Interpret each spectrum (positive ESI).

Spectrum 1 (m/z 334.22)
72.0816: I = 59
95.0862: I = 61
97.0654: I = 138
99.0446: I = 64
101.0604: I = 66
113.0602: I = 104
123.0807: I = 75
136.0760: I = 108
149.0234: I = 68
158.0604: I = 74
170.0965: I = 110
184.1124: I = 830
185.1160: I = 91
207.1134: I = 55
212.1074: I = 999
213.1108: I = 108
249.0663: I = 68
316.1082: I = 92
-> Small ions: 136.0760 C8H10NO+, 123.0807 C8H11O+, 113.0602 C6H9O2+, 99.0446 C5H7O2+, 97.0654 C6H9O+. RT = 32.3 min

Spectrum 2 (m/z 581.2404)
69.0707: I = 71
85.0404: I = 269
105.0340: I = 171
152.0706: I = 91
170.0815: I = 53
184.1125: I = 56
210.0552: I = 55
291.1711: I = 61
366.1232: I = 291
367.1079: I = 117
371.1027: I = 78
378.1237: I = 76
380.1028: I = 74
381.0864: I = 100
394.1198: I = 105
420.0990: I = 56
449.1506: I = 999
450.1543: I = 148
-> Small ions: 170.0815 C8H12NO3+, 152.0706 C8H10NO2+. RT = 32.4 min

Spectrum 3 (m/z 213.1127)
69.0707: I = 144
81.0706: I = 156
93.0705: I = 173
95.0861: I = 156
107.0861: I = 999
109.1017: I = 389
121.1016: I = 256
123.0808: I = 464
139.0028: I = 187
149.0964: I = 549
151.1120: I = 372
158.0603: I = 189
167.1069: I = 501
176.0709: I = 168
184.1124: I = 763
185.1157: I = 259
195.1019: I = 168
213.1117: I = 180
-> Small ions: 167.1069 C10H15O2+, 151.1120 C10H15O+, 149.0964 C10H13O+, 123.0808 C8H11O+, 121.1016 C9H13+, 109.1017 C8H13+, 107.0861 C8H11+, 95.0861 C7H11+, 93.0705 C7H9+. RT = 32.4 min

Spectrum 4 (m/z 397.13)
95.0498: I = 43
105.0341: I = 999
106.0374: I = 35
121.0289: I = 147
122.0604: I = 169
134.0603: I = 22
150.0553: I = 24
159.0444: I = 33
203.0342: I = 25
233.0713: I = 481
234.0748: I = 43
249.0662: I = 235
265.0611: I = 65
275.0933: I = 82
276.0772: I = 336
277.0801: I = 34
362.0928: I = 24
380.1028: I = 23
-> Small ions: 122.0604 C7H8NO+. RT = 32.4 min

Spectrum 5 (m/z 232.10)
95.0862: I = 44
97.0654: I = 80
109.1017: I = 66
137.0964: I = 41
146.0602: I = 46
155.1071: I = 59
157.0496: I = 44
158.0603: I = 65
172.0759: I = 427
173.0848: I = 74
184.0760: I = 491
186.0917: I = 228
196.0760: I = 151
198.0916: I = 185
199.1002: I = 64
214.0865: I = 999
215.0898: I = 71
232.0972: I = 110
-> Small ions: 155.1071 C9H15O2+, 109.1017 C8H13+, 97.0654 C6H9O+. RT = 32.4 min

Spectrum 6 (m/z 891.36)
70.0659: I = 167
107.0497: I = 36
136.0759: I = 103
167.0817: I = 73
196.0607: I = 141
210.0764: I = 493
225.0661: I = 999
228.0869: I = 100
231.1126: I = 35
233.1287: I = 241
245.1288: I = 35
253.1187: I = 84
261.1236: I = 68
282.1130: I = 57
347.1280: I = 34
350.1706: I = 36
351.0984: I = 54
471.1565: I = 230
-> Small ions: 167.0817 C8H11N2O2+, 136.0759 C8H10NO+. RT = 32.4 min

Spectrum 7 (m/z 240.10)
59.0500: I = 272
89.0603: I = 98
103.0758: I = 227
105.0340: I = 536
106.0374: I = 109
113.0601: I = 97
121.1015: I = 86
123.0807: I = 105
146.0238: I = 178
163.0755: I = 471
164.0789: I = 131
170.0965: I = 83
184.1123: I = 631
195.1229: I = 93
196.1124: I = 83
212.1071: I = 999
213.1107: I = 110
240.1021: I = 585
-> Small ions: 170.0965 C12H12N+, 123.0807 C8H11O+, 121.1015 C9H13+, 113.0601 C6H9O2+, 103.0758 C5H11O2+, 89.0603 C4H9O2+. RT = 32.4 min

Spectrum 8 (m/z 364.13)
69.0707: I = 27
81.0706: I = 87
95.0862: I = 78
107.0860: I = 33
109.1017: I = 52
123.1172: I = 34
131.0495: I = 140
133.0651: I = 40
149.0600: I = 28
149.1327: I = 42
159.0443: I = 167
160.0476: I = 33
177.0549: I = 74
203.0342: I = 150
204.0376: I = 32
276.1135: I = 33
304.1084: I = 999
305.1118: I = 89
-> Small ions: 109.1017 C8H13+, 95.0862 C7H11+. RT = 32.4 min

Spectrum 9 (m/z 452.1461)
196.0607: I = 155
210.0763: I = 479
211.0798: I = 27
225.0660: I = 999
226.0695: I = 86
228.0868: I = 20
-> No annotation. RT = 32.4 min

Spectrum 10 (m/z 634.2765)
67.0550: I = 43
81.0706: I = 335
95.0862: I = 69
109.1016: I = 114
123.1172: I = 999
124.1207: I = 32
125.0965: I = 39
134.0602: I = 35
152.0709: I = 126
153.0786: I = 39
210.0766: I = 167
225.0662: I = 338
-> Small ions: 152.0709 C8H10NO2+, 123.1172 C9H15+, 109.1016 C8H13+. RT = 32.5 min

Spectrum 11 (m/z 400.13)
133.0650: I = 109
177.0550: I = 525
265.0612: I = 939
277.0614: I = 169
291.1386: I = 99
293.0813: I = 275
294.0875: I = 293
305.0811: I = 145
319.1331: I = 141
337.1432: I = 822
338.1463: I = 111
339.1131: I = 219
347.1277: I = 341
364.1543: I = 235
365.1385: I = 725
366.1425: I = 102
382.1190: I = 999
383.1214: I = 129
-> Unassigned. RT = 32.6 min

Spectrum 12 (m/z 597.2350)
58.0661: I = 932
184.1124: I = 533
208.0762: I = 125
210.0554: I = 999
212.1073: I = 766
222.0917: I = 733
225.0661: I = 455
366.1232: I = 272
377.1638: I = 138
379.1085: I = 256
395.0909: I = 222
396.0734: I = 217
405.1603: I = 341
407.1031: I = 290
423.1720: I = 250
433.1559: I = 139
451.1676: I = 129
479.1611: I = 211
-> No confident match or formula. RT = 32.6 min

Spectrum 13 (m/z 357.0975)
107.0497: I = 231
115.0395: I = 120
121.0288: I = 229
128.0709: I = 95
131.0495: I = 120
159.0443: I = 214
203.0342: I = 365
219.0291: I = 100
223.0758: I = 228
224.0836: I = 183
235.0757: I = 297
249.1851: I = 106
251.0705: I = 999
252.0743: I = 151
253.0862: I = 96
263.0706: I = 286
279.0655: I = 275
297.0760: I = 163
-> Small ions: 128.0709 C6H10NO2+, 115.0395 C5H7O3+, 107.0497 C7H7O+. RT = 32.6 min

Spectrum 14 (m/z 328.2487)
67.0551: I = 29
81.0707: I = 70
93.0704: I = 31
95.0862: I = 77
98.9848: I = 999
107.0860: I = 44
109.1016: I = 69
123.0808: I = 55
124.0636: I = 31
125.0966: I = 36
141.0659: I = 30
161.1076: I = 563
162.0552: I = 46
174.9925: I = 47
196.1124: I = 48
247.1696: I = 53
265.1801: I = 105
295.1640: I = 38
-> Small ions: 161.1076 C10H13N2+, 123.0808 C8H11O+, 109.1016 C8H13+. RT = 32.7 min

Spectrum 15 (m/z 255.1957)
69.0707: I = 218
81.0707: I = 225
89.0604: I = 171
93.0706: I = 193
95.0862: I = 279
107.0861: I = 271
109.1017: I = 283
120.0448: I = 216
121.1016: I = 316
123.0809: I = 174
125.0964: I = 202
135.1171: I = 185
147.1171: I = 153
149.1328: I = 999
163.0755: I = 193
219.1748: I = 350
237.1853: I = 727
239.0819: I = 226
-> Small ions: 149.1328 C11H17+, 135.1171 C10H15+, 125.0964 C8H13O+, 123.0809 C8H11O+, 121.1016 C9H13+, 109.1017 C8H13+, 107.0861 C8H11+, 95.0862 C7H11+. RT = 32.7 min

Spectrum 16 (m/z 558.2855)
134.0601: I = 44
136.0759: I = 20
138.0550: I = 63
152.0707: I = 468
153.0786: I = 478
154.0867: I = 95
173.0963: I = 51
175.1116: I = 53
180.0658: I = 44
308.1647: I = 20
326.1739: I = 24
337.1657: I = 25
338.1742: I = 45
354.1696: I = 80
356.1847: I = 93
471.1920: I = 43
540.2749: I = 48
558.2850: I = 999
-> Small ions: 154.0867 C8H12NO2+, 152.0707 C8H10NO2+, 138.0550 C7H8NO2+. RT = 32.7 min

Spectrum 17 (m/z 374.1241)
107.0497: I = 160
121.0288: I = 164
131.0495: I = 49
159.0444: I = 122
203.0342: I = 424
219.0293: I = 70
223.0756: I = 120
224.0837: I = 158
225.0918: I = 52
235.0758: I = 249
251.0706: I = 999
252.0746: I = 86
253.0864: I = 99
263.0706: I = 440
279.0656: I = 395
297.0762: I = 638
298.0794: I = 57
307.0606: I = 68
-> Likely metal adduct ion. Confidence 0.62. RT = 32.7 min

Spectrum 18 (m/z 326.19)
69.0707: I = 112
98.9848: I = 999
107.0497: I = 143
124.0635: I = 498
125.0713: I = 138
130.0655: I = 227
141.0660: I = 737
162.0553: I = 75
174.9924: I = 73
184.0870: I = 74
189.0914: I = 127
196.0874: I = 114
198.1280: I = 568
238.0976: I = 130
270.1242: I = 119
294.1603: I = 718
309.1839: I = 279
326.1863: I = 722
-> Small ions: 141.0660 C6H9N2O2+, 130.0655 C9H8N+, 125.0713 C6H9N2O+, 107.0497 C7H7O+. Possible markers: 130.0655 (indole methylene). RT = 32.8 min

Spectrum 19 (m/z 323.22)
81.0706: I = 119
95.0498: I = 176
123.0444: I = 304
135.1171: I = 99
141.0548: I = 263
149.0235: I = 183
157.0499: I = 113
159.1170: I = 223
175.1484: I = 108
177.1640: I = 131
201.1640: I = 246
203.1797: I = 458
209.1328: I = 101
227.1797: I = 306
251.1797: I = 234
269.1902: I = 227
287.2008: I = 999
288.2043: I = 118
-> Small ions: 159.1170 C12H15+, 157.0499 C7H9O4+, 141.0548 C7H9O3+, 135.1171 C10H15+, 123.0444 C7H7O2+, 95.0498 C6H7O+. RT = 32.8 min

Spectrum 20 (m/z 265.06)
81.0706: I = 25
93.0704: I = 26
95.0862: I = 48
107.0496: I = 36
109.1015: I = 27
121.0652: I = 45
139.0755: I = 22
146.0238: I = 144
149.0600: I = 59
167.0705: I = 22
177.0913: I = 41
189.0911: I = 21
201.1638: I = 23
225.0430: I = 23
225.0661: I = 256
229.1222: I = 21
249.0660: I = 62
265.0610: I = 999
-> Small ions: 107.0496 C7H7O+. RT = 32.8 min

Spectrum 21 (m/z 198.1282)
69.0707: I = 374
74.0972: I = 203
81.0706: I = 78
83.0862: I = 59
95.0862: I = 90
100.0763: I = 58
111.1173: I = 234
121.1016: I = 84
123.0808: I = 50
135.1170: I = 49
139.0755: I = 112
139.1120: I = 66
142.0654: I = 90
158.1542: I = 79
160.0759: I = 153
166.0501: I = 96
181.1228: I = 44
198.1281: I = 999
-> Small ions: 142.0654 C10H8N+. RT = 32.9 min

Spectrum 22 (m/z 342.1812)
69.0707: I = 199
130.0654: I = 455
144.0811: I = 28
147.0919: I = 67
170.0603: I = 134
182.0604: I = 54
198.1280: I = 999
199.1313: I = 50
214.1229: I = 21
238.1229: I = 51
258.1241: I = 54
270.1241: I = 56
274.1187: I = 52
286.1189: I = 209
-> Small ions: 147.0919 C9H11N2+, 130.0654 C9H8N+. Possible markers: 130.0654 (indole methylene). RT = 33.0 min

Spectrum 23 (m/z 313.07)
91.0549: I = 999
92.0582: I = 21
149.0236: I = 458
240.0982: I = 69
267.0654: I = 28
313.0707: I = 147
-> Small ions: 91.0549 C7H7+. Possible markers: 91.0549 (benzyl or tropylium). RT = 33.0 min

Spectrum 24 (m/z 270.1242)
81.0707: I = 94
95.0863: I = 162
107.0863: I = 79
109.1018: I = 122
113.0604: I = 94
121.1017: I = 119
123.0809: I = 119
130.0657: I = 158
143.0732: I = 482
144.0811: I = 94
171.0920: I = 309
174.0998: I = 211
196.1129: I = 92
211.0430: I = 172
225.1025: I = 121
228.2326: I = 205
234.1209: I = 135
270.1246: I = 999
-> Small ions: 171.0920 C11H11N2+, 144.0811 C10H10N+, 130.0657 C9H8N+, 123.0809 C8H11O+, 121.1017 C9H13+, 109.1018 C8H13+. Possible markers: 130.0657 (indole methylene). RT = 33.1 min

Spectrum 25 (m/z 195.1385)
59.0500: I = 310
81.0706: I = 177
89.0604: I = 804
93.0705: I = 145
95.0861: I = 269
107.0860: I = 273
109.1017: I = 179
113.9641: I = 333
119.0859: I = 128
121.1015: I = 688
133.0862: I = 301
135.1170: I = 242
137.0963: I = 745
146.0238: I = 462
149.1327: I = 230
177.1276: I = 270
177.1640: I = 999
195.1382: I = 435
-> Small ions: 149.1327 C11H17+, 137.0963 C9H13O+, 135.1170 C10H15+, 121.1015 C9H13+, 119.0859 C9H11+, 109.1017 C8H13+, 107.0860 C8H11+, 95.0861 C7H11+, 93.0705 C7H9+, 89.0604 C4H9O2+. Possible markers: 89.0604 (polyethylene glycol unit). RT = 33.1 min

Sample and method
Source: Aspergillus terreus
Acquired on: Q Exactive
Study: FAC-MS A terreus
Accession: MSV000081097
